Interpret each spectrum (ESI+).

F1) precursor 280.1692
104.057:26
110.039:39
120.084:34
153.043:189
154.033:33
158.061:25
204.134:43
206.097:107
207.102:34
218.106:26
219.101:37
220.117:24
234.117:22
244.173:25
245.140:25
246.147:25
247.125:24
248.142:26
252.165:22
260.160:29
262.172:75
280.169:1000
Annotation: Precursor loses HF to 260.160, CH4O to 248.142. Retention 200 s.

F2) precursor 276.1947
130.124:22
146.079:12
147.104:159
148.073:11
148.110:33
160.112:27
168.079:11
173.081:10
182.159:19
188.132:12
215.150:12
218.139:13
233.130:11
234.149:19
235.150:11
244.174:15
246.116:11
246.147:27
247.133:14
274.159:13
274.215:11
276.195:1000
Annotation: Tentative composition C17H26NO2+. Retention 213 s.
Peak formulas, by exact mass: 276.195: C17H26NO2+ (precursor); 246.147: C15H20NO2+ (loss of C2H6); 234.149: C14H20NO2+ (loss of C3H6); 160.112: C11H14N+; 130.124: C7H16NO+

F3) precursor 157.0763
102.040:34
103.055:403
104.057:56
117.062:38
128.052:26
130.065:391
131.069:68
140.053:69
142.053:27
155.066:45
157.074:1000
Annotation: C10H9N2+; most likely C10H8N2 as [M+H]+. No structure assigned. This scan alone may not settle the call. Retention 219 s.
Possible structures for C10H8N2 [M+H]+ (probability): 4,4'-Bipyridine, c1cc(-c2ccncc2)ccn1 (30%); Indole-3-acetonitrile, N#CCc1c[nH]c2ccccc12 (4%); other (66%)
Peak formulas, by exact mass: 157.074: C10H9N2+ (precursor); 130.065: C9H8N+ (loss of HCN); 103.055: C8H7+ (loss of C2H2N2)

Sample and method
Source given for the study: animalia
Acquired on: maXis
Preparation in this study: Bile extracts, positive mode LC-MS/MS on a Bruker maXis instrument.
Material: bile
Method: positive mode LC-MS/MS, maXis
Data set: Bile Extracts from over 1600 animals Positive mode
